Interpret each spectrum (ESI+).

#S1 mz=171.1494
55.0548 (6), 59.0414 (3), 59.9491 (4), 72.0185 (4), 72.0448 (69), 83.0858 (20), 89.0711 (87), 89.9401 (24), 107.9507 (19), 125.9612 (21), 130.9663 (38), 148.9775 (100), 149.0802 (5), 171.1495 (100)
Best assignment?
Tentative composition C9H19N2O+. It comes off at 0.1 min.

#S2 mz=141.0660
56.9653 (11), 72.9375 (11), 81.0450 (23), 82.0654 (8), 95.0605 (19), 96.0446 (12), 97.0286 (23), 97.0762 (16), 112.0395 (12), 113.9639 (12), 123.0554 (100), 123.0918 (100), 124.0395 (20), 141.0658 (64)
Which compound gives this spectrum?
[M+H]+ of C6H8N2O2; best candidate, uncertain: imidazole propionate, O=C(O)CCc1c[nH]cn1. Estimated probability 0.67. It comes off at 0.3 min.
Candidates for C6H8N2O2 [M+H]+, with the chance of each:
imidazole propionate, O=C(O)CCc1c[nH]cn1: 0.67
2-(2-methylimidazol-2-yl)acetic acid, CC1(CC(=O)O)N=CC=N1: 0.16
2-(1,2-dihydropyrazin-2-yl)acetic acid, O=C(O)CC1C=NC=CN1: 0.08
2-(1,2-dihydropyrimidin-2-yl)acetic acid, O=C(O)CC1N=CC=CN1: 0.05
not listed: 0.04
Assigned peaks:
141.0658 C6H9N2O2+ precursor
124.0395 C6H6NO2+ (loss of NH3)
123.0554 C6H7N2O+ (loss of H2O)
112.0395 C5H6NO2+ (loss of CH3N)
97.0762 C5H9N2+ (loss of CO2)
97.0286 C5H5O2+ (loss of CH4N2)
96.0446 C5H6NO+ (loss of CH3NO)
95.0605 C5H7N2+ (loss of CH2O2)
82.0654 C5H8N+ (loss of CHNO2)
81.0450 C4H5N2+ (loss of C2H4O2)

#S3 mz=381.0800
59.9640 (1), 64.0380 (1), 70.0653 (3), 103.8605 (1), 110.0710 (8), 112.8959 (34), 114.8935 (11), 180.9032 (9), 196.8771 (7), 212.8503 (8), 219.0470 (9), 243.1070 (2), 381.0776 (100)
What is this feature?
Reads as inorganic or metal-containing ion. Estimated probability 0.80. It comes off at 0.3 min.

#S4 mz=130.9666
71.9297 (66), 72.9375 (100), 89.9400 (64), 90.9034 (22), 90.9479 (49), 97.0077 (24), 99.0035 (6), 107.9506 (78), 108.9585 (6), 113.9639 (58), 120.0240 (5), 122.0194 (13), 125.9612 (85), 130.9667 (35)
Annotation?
Probably not a sample metabolite as such: iron adduct ion, FeC2H5NO2+. Estimated probability 0.97. It comes off at 0.0 min.

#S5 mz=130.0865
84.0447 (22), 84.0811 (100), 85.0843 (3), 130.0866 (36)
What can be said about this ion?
[M+H]+ of C6H11NO2; best candidate, uncertain: Pipecolic acid, O=C(O)C1CCCCN1. Likely class: Carboxylic acids and derivatives. Estimated probability 0.70. It comes off at 0.2 min.
Candidates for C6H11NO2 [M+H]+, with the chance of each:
Pipecolic acid, O=C(O)C1CCCCN1: 0.70
not listed: 0.30
Assigned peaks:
130.0866 C6H12NO2+ precursor
84.0811 C5H10N+ (loss of CH2O2)
84.0447 C4H6NO+ (loss of C2H6O)

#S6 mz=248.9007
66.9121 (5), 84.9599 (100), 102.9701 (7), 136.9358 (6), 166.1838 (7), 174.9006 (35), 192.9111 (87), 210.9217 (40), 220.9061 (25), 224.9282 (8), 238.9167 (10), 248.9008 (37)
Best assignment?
Reads as inorganic or metal-containing ion. Estimated probability 0.80. It comes off at 0.1 min.

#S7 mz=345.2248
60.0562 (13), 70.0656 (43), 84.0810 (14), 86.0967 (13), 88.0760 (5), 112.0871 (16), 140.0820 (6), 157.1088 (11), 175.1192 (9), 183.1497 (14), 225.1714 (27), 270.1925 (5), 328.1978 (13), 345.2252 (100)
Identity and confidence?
[M+H]+ of C14H28N6O4; a weak lead is Arg-Leu-Gly, CC(C)CC(NC(=O)C(N)CCCN=C(N)N)C(=O)NCC(=O)O or something close to it. Likely class: Polypeptides. Estimated probability 0.51. It comes off at 0.4 min.
Candidates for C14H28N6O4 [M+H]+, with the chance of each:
Arg-Leu-Gly, CC(C)CC(NC(=O)C(N)CCCN=C(N)N)C(=O)NCC(=O)O: 0.19
Arg-Ile-Gly, CCC(C)C(NC(=O)C(N)CCCN=C(N)N)C(=O)NCC(=O)O: 0.08
not listed: 0.73
Assigned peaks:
345.2252 C14H29N6O4+ precursor
328.1978 C14H26N5O4+ (loss of NH3)
270.1925 C12H24N5O2+ (loss of C2H5NO2)
225.1714 C11H21N4O+
183.1497 C10H19N2O+
175.1192 C6H15N4O2+
157.1088 C6H13N4O+
140.0820 C6H10N3O+
112.0871 C5H10N3+
88.0760 C4H10NO+
86.0967 C5H12N+
84.0810 C5H10N+
70.0656 C4H8N+

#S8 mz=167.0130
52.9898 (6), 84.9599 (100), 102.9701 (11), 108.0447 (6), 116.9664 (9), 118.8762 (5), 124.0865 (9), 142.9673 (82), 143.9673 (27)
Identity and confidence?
Reads as inorganic or metal-containing ion. This scan alone may not settle the call. Estimated probability 0.78. It comes off at 0.1 min.

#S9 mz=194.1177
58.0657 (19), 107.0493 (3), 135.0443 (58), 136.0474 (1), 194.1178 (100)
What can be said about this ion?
[M]+ of C11H16NO2; best candidate, uncertain: (4-carboxyphenyl)methyl-trimethylazanium, C[N+](C)(C)Cc1ccc(C(=O)O)cc1. Estimated probability 0.58. It comes off at 0.0 min.
Candidates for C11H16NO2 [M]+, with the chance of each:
(4-carboxyphenyl)methyl-trimethylazanium, C[N+](C)(C)Cc1ccc(C(=O)O)cc1: 0.58
(3-carboxyphenyl)methyl-trimethylazanium, C[N+](C)(C)Cc1cccc(C(=O)O)c1: 0.06
not listed: 0.36
Assigned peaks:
194.1178 C11H16NO2+ precursor
135.0443 C8H7O2+ (loss of C3H9N)
107.0493 C7H7O+ (loss of C4H9NO)
58.0657 C3H8N+

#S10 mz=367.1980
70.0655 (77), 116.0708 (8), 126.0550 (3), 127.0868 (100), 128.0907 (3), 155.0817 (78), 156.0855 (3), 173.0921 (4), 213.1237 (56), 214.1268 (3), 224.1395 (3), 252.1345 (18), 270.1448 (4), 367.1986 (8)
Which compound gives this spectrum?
[M+H]+ of C17H26N4O5; a weak lead is NCC(=O)N1CCCC1C(=O)N1CCCC1C(=O)N1CCCC1C(=O)O or something close to it. Likely class: Polypeptides. Estimated probability 0.65. It comes off at 0.4 min.
Candidates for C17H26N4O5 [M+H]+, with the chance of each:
NCC(=O)N1CCCC1C(=O)N1CCCC1C(=O)N1CCCC1C(=O)O: 0.65
not listed: 0.35
Assigned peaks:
367.1986 C17H27N4O5+ precursor
252.1345 C12H18N3O3+
213.1237 C10H17N2O3+
155.0817 C7H11N2O2+
127.0868 C6H11N2O+
116.0708 C5H10NO2+
70.0655 C4H8N+

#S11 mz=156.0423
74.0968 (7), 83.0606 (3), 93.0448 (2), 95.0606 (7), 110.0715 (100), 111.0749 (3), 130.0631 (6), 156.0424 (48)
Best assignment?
Reads as inorganic or metal-containing ion. This scan alone may not settle the call. Estimated probability 0.78. It comes off at 0.2 min.

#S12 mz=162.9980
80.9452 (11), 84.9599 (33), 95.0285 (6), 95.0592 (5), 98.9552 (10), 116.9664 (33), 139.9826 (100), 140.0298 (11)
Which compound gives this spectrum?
Reads as inorganic or metal-containing ion. Estimated probability 0.80. It comes off at 0.2 min.

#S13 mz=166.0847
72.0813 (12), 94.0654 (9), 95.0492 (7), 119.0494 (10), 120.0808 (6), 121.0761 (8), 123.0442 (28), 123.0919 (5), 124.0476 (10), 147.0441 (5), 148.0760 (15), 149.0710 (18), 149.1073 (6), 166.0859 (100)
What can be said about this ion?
Composition C9H12NO2+; not identified further. It comes off at 0.3 min.

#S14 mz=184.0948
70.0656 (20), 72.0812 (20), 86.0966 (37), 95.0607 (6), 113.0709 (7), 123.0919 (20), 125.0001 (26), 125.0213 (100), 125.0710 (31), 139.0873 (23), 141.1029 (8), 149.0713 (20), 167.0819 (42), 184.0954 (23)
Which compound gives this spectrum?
[M+Na]+ of C7H15NO3; best candidate, uncertain: Carnitine, C[N+](C)(C)CC(O)CC(=O)O. This scan alone may not settle the call. Estimated probability 0.62. It comes off at 0.2 min.
Candidates, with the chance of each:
Carnitine, C[N+](C)(C)CC(O)CC(=O)O as [M+Na]+: 0.62
C[N+](C)(C)C(CO)CC(=O)[O-] as [M+Na]+ (in silico): 0.03
not listed: 0.35
Assigned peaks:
184.0954 C7H15NNaO3+ precursor
125.0213 C4H6NaO3+ (loss of C3H9N)
86.0966 C5H12N+ (loss of C2H3NaO3)
72.0812 C4H10N+
70.0656 C4H8N+

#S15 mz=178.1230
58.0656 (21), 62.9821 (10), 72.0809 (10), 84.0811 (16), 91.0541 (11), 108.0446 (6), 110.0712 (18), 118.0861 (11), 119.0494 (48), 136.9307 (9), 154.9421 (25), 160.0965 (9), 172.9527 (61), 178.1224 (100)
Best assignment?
Composition C11H16NO+; not identified further. This scan alone may not settle the call. It comes off at 0.3 min.

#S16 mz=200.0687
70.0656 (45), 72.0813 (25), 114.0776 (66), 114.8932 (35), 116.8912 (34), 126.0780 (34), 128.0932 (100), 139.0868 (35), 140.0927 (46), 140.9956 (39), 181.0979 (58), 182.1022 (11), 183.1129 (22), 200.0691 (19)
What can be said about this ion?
Tentative composition C7H15KNO3+. Another ion of the same compound would help confirm this. It comes off at 0.2 min.

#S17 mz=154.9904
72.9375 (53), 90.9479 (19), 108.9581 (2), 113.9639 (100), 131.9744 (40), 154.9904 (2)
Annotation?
Reads as inorganic or metal-containing ion. Estimated probability 0.80. It comes off at 0.1 min.

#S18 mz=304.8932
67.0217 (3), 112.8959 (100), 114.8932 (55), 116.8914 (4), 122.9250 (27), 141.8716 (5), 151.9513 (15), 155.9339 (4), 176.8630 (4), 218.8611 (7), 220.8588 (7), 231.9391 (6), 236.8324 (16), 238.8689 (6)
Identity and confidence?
Reads as inorganic or metal-containing ion. Estimated probability 0.80. It comes off at 0.2 min.

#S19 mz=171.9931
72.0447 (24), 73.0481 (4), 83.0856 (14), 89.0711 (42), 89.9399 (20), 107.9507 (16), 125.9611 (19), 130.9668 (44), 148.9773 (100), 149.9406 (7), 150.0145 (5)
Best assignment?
Reads as inorganic or metal-containing ion. Estimated probability 0.80. It comes off at 0.1 min.

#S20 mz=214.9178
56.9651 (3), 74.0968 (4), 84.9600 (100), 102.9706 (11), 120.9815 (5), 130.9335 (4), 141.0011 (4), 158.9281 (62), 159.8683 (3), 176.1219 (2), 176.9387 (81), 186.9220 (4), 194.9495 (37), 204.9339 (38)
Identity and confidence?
Reads as inorganic or metal-containing ion. Estimated probability 0.80. It comes off at 0.1 min.

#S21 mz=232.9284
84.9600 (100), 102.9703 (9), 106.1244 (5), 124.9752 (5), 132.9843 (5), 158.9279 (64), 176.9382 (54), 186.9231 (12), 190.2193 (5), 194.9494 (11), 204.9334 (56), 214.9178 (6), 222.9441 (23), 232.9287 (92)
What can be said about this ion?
Reads as inorganic or metal-containing ion. Estimated probability 0.80. It comes off at 0.1 min.

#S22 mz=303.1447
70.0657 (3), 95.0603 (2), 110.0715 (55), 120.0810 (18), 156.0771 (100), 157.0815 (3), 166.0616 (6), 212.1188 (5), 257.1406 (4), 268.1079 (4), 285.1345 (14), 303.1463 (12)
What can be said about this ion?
[M+H]+ of C15H18N4O3; a weak lead is Phe-his, NC(Cc1ccccc1)C(=O)NC(Cc1cnc[nH]1)C(=O)O or something close to it. Likely class: Carboxylic acids and derivatives. Estimated probability 0.69. It comes off at 0.4 min.
Candidates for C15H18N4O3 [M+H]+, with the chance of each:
Phe-his, NC(Cc1ccccc1)C(=O)NC(Cc1cnc[nH]1)C(=O)O: 0.69
NC(Cc1ccccc1)C(=O)C(c1cnc[nH]1)C(N)C(=O)O: 0.05
not listed: 0.26
Assigned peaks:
303.1463 C15H19N4O3+ precursor
285.1345 C15H17N4O2+ (loss of H2O)
257.1406 C14H17N4O+ (loss of CH2O2)
212.1188 C13H14N3+ (loss of C2H5NO3)
166.0616 C7H8N3O2+
156.0771 C6H10N3O2+
120.0810 C8H10N+
110.0715 C5H8N3+

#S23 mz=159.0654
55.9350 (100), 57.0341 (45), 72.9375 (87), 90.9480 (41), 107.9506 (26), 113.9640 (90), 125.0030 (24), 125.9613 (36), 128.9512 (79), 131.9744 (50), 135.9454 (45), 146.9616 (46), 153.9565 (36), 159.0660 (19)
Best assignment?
Tentative composition C7H11O4+. This scan alone may not settle the call. Much of the strong signal is not assigned to this ion. It comes off at 0.0 min.

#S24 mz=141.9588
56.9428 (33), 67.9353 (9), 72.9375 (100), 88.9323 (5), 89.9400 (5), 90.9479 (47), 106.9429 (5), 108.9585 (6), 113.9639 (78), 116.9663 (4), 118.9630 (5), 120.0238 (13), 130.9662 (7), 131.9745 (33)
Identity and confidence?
Reads as inorganic or metal-containing ion. Estimated probability 0.80. It comes off at 0.0 min.

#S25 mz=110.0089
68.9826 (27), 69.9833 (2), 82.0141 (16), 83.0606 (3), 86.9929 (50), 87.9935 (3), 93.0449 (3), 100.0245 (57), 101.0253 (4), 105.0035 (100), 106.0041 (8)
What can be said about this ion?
Probably not a sample metabolite as such: magnesium adduct ion, MgC3H4NO2+. Estimated probability 0.96. It comes off at 0.2 min.

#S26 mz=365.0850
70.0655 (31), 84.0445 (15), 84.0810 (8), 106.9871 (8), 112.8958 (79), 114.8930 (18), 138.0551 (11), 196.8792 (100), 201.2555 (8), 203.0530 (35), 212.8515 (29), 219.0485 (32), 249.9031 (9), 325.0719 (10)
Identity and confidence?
Small ions: 138.0551 C7H8NO2+, 84.0810 C5H10N+, 84.0445 C4H6NO+, 70.0655 C4H8N+. Often a marker: 84.0445 (glutamate or glutamine fragment), 70.0655 (proline immonium); isomers are possible. It comes off at 0.3 min.

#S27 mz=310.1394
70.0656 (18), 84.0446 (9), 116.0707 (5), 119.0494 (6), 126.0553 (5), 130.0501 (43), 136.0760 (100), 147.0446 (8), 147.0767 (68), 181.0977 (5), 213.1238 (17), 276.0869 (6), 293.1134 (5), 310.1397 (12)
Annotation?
[M+H]+ of C14H19N3O5; probably tyrosylglutamine, NC(=O)CCC(NC(=O)C(N)Cc1ccc(O)cc1)C(=O)O or a near isomer. Likely class: Carboxylic acids and derivatives. Estimated probability 0.73. It comes off at 0.4 min.
Candidates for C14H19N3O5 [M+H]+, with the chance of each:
tyrosylglutamine, NC(=O)CCC(NC(=O)C(N)Cc1ccc(O)cc1)C(=O)O: 0.73
not listed: 0.27
Assigned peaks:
310.1397 C14H20N3O5+ precursor
293.1134 C14H17N2O5+ (loss of NH3)
213.1238 C10H17N2O3+ (loss of C4H3NO2)
181.0977 C9H13N2O2+
147.0767 C5H11N2O3+
147.0446 C9H7O2+
136.0760 C8H10NO+
130.0501 C5H8NO3+
126.0553 C6H8NO2+
119.0494 C8H7O+
116.0707 C5H10NO2+
84.0446 C4H6NO+
70.0656 C4H8N+

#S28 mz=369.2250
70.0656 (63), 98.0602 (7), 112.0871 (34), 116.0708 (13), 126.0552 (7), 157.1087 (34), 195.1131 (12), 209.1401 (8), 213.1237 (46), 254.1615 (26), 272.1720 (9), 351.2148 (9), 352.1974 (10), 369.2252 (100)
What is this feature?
[M+H]+ of C16H28N6O4; probably H-arg-pro-pro-oh sulfate salt, NC(N)=NCCCC(N)C(=O)N1CCCC1C(=O)N1CCCC1C(=O)O or a near isomer. Likely class: Polypeptides. Estimated probability 0.76. It comes off at 0.3 min.
Candidates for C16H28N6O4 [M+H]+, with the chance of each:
H-arg-pro-pro-oh sulfate salt, NC(N)=NCCCC(N)C(=O)N1CCCC1C(=O)N1CCCC1C(=O)O: 0.76
not listed: 0.24
Assigned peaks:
369.2252 C16H29N6O4+ precursor
352.1974 C16H26N5O4+ (loss of NH3)
351.2148 C16H27N6O3+ (loss of H2O)
272.1720 C11H22N5O3+ (loss of C5H7NO)
254.1615 C11H20N5O2+
213.1237 C10H17N2O3+
209.1401 C10H17N4O+
195.1131 C10H15N2O2+
157.1087 C6H13N4O+
126.0552 C6H8NO2+
116.0708 C5H10NO2+
112.0871 C5H10N3+
98.0602 C5H8NO+
70.0656 C4H8N+

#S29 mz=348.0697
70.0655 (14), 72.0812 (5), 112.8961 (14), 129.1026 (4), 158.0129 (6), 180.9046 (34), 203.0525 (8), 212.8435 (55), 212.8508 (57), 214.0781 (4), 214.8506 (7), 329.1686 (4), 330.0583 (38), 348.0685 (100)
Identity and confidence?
Neutral losses: H2O to 330.0583. Small ions: 129.1026 C6H13N2O+, 72.0812 C4H10N+, 70.0655 C4H8N+. Often a marker: 70.0655 (proline immonium); isomers are possible. It comes off at 0.3 min.

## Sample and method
Species: Homo sapiens
MS platform: Q Exactive
Study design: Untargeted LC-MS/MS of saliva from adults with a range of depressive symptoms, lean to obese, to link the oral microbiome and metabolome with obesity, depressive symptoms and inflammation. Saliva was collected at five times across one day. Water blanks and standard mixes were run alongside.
Material: saliva
Extract: 80% methanol
Time: 12:00 h
Project: SEED - Saliva Dataset
Accession: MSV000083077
